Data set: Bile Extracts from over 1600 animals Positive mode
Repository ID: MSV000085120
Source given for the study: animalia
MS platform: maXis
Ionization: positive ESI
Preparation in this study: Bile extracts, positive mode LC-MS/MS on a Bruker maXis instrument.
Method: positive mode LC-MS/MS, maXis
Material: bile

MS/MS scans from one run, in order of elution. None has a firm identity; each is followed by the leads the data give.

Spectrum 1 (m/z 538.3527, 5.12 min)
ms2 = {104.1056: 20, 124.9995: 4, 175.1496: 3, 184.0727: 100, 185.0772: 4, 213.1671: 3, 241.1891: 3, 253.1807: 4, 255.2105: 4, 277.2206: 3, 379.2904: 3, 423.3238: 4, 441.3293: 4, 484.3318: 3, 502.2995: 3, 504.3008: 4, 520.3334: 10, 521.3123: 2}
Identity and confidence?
Probably LPC 18:1;O, C26H52NO8P, as [M+H]+. Estimated probability 0.86.
Annotated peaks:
  104.1056 C5H14NO+
  184.0727 C5H15NO4P+
  253.1807 C15H25O3+
  423.3238 C22H48O5P+ (loss of C4H5NO3)
  441.3293 C22H50O6P+ (loss of C4H3NO2)

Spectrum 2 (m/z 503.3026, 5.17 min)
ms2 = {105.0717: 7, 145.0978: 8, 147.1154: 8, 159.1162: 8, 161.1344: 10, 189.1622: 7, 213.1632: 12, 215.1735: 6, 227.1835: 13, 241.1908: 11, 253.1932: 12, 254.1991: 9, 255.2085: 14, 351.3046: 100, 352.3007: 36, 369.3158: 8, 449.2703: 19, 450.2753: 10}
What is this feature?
C26H47O7S+; most likely C26H46O7S as [M+H]+. No structure assigned. Class: Steroids and steroid derivatives. Estimated probability 0.90.
Annotated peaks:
  105.0717 C5H13S+
  147.1154 C11H15+
  159.1162 C12H15+
  161.1344 C9H21S+
  189.1622 C14H21+
  213.1632 C16H21+
  227.1835 C14H27S+
  253.1932 C19H25+
  255.2085 C19H27+
  351.3046 C23H43S+ (loss of C3H4O7)
  369.3158 C23H45OS+ (loss of C3H2O6)
  449.2703 C26H41O4S+ (loss of 3 H2O)
Ranked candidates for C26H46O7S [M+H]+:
  CCC1C(O)C2C3CCC(C(C)CCCOS(=O)(=O)O)C3(C)CC(O)C2C2(C)CCC(O)CC12 (10%)
  CCC(CCC(C)C1CCC2C3C(O)CC4CC(O)CCC4(C)C3CC(O)C12C)OS(=O)(=O)O (in silico) (7%)
  CC(CCCCCOS(=O)(=O)O)C1CCC2C3C(O)CC4CC(O)CCC4(C)C3CC(O)C12C (in silico) (3%)
  none of these (80%)

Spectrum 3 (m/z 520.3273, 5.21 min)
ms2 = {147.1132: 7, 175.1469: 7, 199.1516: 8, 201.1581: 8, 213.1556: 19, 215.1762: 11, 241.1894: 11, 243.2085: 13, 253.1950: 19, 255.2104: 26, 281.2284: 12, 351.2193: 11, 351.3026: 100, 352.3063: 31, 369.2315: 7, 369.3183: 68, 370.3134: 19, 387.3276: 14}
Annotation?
Composition C26H50NO7S+; not identified further. Another ion of the same compound would help confirm this. Estimated probability 0.93.
Annotated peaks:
  175.1469 C13H19+
  199.1516 C12H23S+
  243.2085 C18H27+
  253.1950 C19H25+
  255.2104 C19H27+
  351.2193 C17H35O5S+ (loss of C9H15NO2)
  369.2315 C17H37O6S+ (loss of C9H13NO)
  369.3183 C23H45OS+ (loss of C3H5NO6)
  387.3276 C23H47O2S+ (loss of C3H3NO5)

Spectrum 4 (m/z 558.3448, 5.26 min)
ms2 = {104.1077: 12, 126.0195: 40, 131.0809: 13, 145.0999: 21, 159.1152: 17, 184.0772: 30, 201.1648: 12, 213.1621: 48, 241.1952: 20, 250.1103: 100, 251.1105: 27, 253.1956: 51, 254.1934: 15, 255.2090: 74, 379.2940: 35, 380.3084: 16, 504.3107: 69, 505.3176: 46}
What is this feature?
Tentatively CC(CCCC(C)C1CCC2C3C(O)CC4CC(O)CCC4(C)C3CC(O)C12C)C(=O)NCCS(=O)(=O)O or a related isomer (C29H51NO7S, [M+H]+). Class: Steroids and steroid derivatives. Estimated probability 0.51.
Annotated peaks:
  104.1077 C5H14NO+
  126.0195 C5H4NO3+
  145.0999 C11H13+
  159.1152 C12H15+
  184.0772 C9H14NOS+
  213.1621 C16H21+
  241.1952 C18H25+
  250.1103 C10H20NO4S+
  254.1934 C15H28NS+
  255.2090 C19H27+
  505.3176 C26H49O7S+ (loss of C3H3N)
Ranked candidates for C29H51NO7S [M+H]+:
  CC(CCCC(C)C1CCC2C3C(O)CC4CC(O)CCC4(C)C3CC(O)C12C)C(=O)NCCS(=O)(=O)O (26%)
  CC(CCCC(C)C1C(O)CC2C3C(O)CC4CC(O)CCC4(C)C3CCC21C)C(=O)NCCS(=O)(=O)O (in silico) (6%)
  CC(CCCC(C)C1CCC2C3C(O)CC4CC(O)CC(O)C4(C)C3CCC12C)C(=O)NCCS(=O)(=O)O (5%)
  none of these (63%)

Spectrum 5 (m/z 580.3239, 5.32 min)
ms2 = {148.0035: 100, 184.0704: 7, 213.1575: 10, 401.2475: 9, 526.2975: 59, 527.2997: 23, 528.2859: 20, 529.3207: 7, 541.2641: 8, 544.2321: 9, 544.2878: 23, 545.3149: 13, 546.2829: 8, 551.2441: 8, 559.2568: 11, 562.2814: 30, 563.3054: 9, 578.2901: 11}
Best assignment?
Ion formula probably C29H51NNaO7S+. Class: Steroids and steroid derivatives. Estimated probability 0.55.
Annotated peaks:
  563.3054 C29H48NaO7S+ (loss of NH3)

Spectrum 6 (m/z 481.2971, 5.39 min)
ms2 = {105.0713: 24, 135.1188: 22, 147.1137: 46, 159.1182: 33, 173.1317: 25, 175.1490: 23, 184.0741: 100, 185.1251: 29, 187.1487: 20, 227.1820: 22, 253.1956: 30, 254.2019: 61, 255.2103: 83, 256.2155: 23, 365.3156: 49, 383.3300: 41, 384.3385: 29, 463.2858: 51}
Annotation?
Neutral losses: H2O to 463.2858. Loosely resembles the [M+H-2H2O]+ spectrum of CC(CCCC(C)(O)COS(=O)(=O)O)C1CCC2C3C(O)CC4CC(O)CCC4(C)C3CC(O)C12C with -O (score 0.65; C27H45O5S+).

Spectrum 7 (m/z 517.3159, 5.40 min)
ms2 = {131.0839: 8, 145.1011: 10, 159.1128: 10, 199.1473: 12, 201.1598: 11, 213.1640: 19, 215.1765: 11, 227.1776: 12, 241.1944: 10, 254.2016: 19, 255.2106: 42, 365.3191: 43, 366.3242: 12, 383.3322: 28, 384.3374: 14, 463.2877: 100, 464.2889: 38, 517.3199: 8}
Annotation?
C27H49O7S+; most likely C27H48O7S as [M+H]+. No structure assigned. Class: Steroids and steroid derivatives. Estimated probability 0.87.
Annotated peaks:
  131.0839 C10H11+
  145.1011 C11H13+
  199.1473 C15H19+
  213.1640 C16H21+
  227.1776 C17H23+
  241.1944 C18H25+
  255.2106 C19H27+
  383.3322 C24H47OS+ (loss of C3H2O6)
  463.2877 C27H43O4S+ (loss of 3 H2O)
  517.3199 precursor
Ranked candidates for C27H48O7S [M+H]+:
  CC(CCCC(C)C1CCC2C3C(O)CC4CC(O)CCC4(C)C3CC(O)C12C)COS(=O)(=O)O (in silico) (13%)
  none of these (87%)

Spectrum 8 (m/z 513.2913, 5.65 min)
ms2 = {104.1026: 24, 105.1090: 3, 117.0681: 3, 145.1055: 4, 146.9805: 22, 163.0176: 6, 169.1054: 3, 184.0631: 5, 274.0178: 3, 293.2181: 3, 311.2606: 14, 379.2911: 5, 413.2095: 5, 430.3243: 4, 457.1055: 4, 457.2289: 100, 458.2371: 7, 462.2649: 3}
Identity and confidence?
Ion formula probably C27H45O7S+. Another ion of the same compound would help confirm this. Estimated probability 0.73.
Annotated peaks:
  145.1055 C8H17S+
  311.2606 C19H35O3+
  457.2289 C23H37O7S+ (loss of C4H8)

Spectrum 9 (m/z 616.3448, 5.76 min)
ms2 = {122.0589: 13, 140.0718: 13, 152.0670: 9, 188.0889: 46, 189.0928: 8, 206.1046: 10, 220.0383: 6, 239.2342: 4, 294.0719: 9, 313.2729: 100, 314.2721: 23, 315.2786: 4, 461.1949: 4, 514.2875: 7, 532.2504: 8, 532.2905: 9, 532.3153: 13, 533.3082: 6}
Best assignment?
C27H55NO12P+; most likely C27H54NO12P as [M+H]+. No structure assigned. Class: Glycerophospholipids. Estimated probability 0.86.
Annotated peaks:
  122.0589 C7H8NO+
  140.0718 C7H10NO2+
  239.2342 C16H31O+
  294.0719 C10H17NO7P+
  313.2729 C19H37O3+
  532.2504 C21H43NO12P+ (loss of C6H12)
  532.2905 C22H47NO11P+ (loss of C5H8O)
  533.3082 C23H50O11P+ (loss of C4H5NO)
Ranked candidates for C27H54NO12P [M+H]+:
  CCCCCCCCCCCCCCCC(=O)OCC(O)COP(=O)(O)OCCNCC1(O)OCC(O)C(O)C1O (41%)
  CCCCCCCCCCCCCCCC(=O)OC(CO)COP(=O)(O)OCCNCC1(O)OCC(O)C(O)C1O (13%)
  none of these (46%)

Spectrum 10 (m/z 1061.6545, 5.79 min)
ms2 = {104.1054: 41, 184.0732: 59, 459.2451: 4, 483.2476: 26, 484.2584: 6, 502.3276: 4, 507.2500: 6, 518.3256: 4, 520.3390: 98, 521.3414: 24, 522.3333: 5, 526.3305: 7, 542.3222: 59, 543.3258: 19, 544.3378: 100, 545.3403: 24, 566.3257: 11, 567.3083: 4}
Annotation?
Ion formula probably C52H100N2NaO14P2+. Much of the strong signal is not assigned to this ion.

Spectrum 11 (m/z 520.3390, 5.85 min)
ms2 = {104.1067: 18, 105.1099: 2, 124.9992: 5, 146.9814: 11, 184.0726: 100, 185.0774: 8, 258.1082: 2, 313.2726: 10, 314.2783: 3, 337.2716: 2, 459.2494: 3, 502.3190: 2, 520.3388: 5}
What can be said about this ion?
A weak lead: LPC 18:2, C26H50NO7P, [M+H]+. Estimated probability 0.54.
Annotated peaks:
  104.1067 C5H14NO+
  124.9992 C2H6O4P+
  184.0726 C5H15NO4P+
  313.2726 C19H37O3+
  520.3388 precursor

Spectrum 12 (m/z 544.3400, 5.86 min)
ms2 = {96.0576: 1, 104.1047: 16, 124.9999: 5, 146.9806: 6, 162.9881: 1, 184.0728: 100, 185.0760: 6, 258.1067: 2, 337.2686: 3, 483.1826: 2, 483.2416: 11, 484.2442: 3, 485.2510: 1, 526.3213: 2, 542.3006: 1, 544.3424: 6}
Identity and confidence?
C28H51NO7P+; most likely C28H50NO7P as [M+H]+. No structure assigned. A better scan would help confirm this. Estimated probability 0.74.
Annotated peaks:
  124.9999 C2H6O4P+
  184.0728 C5H15NO4P+
  544.3424 precursor

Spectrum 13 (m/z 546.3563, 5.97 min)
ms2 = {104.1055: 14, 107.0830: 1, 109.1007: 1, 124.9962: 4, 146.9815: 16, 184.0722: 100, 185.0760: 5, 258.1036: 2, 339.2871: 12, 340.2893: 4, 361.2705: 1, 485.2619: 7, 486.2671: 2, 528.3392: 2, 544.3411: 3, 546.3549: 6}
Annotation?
Probably LPC 20:3, C28H52NO7P, as [M+H]+. Estimated probability 0.72.
Annotated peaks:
  104.1055 C5H14NO+
  184.0722 C5H15NO4P+
  339.2871 C21H39O3+
  546.3549 precursor

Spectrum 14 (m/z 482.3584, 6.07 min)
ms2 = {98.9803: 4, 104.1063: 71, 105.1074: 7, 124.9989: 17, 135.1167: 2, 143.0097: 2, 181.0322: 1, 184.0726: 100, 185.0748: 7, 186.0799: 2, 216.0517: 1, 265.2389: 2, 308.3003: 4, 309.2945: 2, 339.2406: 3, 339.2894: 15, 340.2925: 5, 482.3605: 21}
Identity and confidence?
Probably LPC O-16:0, C24H52NO6P, as [M+H]+. Estimated probability 0.74.
Annotated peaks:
  104.1063 C5H14NO+
  124.9989 C2H6O4P+
  184.0726 C5H15NO4P+
  339.2894 C21H39O3+ (loss of C3H14NO3P)
  482.3605 precursor

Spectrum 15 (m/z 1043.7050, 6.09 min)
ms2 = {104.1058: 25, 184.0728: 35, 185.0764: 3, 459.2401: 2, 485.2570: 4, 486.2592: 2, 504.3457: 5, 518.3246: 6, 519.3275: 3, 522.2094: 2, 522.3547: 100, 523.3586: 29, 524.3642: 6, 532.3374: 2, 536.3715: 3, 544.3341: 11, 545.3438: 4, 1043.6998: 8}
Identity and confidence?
Composition C52H105N2O14P2+; not identified further. Much of the strong signal is not assigned to this ion.

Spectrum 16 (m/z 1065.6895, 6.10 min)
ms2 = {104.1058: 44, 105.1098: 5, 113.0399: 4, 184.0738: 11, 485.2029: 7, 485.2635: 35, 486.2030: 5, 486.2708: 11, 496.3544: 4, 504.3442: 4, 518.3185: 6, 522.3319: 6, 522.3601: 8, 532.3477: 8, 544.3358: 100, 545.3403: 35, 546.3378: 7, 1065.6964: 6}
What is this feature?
Composition C52H104N2NaO14P2+; not identified further. Much of the strong signal is not assigned to this ion.

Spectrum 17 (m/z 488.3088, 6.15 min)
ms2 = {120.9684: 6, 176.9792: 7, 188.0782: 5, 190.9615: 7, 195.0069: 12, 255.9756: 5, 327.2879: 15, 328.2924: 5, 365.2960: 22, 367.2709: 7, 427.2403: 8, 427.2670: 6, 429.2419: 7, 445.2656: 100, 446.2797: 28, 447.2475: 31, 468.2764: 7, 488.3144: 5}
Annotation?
C23H48NNaO6P+; most likely C23H48NO6P as [M+Na]+. No structure assigned. Class: Glycerophospholipids. A better scan would help confirm this. Estimated probability 0.82.
Annotated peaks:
  120.9684 C2H2O4P+
  327.2879 C20H39O3+ (loss of C3H9NNaO3P)
  445.2656 C21H43NaO6P+ (loss of C2H5N)
  488.3144 precursor

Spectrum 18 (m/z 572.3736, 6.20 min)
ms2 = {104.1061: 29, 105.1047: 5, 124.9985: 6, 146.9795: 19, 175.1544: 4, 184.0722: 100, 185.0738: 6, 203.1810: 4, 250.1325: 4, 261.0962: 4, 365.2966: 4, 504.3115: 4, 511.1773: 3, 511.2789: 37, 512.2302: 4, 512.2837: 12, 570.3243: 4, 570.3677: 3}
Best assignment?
Probably LPC 22:4, C30H54NO7P, as [M+H]+. Estimated probability 0.74.
Annotated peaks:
  104.1061 C5H14NO+
  124.9985 C2H6O4P+
  184.0722 C5H15NO4P+
  504.3115 C25H47NO7P+ (loss of C5H8)

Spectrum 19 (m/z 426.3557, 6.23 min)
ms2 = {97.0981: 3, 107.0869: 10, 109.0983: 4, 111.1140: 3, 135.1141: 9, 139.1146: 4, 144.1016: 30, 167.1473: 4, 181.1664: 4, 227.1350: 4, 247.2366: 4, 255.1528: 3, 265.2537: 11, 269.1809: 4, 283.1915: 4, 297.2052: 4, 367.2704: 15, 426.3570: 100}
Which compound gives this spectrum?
Ion formula probably C25H48NO4+.

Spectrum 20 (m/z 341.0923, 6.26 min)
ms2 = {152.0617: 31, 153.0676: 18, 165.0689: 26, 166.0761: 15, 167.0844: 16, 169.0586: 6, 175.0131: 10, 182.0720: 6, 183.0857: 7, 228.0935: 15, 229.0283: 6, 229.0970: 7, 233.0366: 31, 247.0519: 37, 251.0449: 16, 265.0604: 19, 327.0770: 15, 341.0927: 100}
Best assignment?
C19H18O4P+; most likely C19H17O4P as [M+H]+. No structure assigned. Estimated probability 0.82.
Annotated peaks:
  247.0519 C13H12O3P+ (loss of C6H6O)
  251.0449 C12H12O4P+ (loss of C7H6)
  265.0604 C13H14O4P+ (loss of C6H4)
  327.0770 C18H16O4P+ (loss of CH2)
  341.0927 precursor
Ranked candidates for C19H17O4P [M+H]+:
  (4-methylphenyl) diphenyl phosphate, Cc1ccc(OP(=O)(Oc2ccccc2)Oc2ccccc2)cc1 (34%)
  Diphenylcresyl phosphate, Cc1ccccc1OP(=O)(Oc1ccccc1)Oc1ccccc1 (11%)
  [4-(4-methylphenyl)phenyl] phenyl hydrogen phosphate, Cc1ccc(-c2ccc(OP(=O)(O)Oc3ccccc3)cc2)cc1 (4%)
  none of these (51%)

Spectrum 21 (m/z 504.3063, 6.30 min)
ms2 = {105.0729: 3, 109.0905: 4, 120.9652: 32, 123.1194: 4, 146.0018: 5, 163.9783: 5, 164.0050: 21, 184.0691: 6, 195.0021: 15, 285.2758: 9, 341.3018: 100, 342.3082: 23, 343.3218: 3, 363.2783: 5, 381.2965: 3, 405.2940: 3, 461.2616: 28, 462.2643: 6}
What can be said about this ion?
Probably LPE 18:0, C23H48NO7P, as [M+Na]+. Estimated probability 0.75.
Annotated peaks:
  195.0021 C3H9NaO6P+
  285.2758 C18H37O2+
  341.3018 C21H41O3+ (loss of C2H7NNaO4P)
  461.2616 C21H43NaO7P+ (loss of C2H5N)

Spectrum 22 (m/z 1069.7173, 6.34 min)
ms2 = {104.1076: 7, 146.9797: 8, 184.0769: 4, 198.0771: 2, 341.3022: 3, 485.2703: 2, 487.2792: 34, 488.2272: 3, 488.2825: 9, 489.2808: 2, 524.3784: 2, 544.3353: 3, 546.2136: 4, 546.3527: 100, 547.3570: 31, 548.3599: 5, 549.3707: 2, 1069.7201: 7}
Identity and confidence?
Composition C52H108N2NaO14P2+; not identified further. Much of the strong signal is not assigned to this ion.

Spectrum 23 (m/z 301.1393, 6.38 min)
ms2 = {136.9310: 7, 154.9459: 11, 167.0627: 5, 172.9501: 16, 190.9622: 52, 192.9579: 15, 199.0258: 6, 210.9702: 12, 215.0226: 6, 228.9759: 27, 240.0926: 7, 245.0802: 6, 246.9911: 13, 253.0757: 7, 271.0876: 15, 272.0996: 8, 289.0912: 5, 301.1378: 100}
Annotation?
Ion formula probably C16H22NaO4+. Another ion of the same compound would help confirm this. Much of the strong signal is not assigned to this ion.

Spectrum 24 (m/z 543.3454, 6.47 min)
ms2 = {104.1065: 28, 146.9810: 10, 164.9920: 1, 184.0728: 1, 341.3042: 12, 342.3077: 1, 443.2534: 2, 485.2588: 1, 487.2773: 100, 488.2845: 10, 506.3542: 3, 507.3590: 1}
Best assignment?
Ion formula probably C27H53NaO7P+. Another ion of the same compound would help confirm this. Estimated probability 0.67.
Annotated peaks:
  146.9810 C2H5NaO4P+
  341.3042 C21H41O3+
  487.2773 C23H45NaO7P+ (loss of C4H8)

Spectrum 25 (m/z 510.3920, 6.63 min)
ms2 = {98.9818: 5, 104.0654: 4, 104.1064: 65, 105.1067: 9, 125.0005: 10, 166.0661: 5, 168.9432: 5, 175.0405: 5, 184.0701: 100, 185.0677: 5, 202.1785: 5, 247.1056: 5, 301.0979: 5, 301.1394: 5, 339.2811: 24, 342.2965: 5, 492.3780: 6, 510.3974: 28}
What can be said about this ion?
Composition C26H57NO6P+; not identified further. Much of the strong signal is not assigned to this ion.
